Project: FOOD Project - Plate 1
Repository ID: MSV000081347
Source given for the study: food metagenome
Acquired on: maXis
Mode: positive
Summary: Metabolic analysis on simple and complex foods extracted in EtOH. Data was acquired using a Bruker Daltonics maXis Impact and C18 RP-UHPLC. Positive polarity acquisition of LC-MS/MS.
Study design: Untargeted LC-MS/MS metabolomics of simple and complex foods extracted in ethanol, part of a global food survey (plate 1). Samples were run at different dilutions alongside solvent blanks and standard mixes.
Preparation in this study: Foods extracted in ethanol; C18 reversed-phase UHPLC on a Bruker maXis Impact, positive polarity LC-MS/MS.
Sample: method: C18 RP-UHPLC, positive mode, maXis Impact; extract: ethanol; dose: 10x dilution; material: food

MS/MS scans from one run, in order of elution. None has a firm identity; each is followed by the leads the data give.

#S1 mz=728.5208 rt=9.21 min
146.9819:216 (C2H5NaO4P+)
184.0740:1000
185.0774:36
523.4753:83 (C33H63O4+)
545.4491:86
546.4547:39
591.5353:146 (C36H72NaO4+)
592.5341:44 (C37H70NO4+)
669.4432:106
670.4544:45
728.5202:154 (C38H76NNaO8P+ (precursor))
Assignment: Ion formula probably C38H76NNaO8P+. Likely class: Glycerophospholipids. Estimated probability 0.87.

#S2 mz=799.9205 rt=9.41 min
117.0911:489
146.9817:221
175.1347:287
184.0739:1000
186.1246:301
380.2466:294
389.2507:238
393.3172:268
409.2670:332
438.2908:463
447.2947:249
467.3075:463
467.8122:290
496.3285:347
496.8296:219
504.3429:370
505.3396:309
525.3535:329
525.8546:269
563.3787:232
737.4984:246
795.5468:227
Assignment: No confident match or formula.

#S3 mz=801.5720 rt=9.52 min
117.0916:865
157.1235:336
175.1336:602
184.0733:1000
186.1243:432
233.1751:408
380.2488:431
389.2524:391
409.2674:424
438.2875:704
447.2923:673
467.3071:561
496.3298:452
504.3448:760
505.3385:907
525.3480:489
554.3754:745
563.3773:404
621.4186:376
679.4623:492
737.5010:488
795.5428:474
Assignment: Small ions: 157.1235 C9H17O2+, 117.0916 C6H13O2+.

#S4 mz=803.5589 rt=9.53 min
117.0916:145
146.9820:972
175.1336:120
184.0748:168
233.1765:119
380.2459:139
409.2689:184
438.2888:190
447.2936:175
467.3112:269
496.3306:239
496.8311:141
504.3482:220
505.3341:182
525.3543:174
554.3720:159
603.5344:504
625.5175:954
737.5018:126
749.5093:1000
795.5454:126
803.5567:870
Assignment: Small ions: 117.0916 C6H13O2+.

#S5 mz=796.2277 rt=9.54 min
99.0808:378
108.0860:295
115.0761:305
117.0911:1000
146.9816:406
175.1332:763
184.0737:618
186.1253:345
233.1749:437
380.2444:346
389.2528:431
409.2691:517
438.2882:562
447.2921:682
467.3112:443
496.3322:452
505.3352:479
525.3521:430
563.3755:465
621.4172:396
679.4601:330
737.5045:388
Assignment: Small ions: 115.0761 C6H11O2+.

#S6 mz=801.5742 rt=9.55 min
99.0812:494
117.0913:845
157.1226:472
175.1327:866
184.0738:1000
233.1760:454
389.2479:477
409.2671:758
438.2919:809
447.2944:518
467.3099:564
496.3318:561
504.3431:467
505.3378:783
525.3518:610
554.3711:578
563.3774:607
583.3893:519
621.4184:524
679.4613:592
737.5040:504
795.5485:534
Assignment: Small ions: 99.0812 C6H11O+.

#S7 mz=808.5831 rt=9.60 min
86.0972:68 (C5H12N+)
146.9823:752 (C2H5NaO4P+)
164.9917:64 (C2H7NaO5P+)
184.0731:37
265.2528:42 (C18H33O+)
467.2553:54 (C23H41NaO6P+)
526.3267:23
603.5365:237
604.5375:114
605.5432:31
625.5176:489
626.5206:218
627.5231:51
749.5089:596 (C41H75NaO8P+ (loss of C3H9N))
750.5123:266
751.5191:76
808.5836:1000 (C44H84NNaO8P+ (precursor))
Assignment: Ion C44H84NNaO8P+, likely [M+Na]+ of C44H84NO8P; structure open. Likely class: Glycerophospholipids. Estimated probability 0.71.

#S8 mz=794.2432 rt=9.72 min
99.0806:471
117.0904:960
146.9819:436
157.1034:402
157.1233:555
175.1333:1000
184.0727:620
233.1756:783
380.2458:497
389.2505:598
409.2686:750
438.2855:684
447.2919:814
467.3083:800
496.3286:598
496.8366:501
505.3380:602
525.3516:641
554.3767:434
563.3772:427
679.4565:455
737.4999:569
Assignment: Small ions: 157.1233 C9H17O2+.
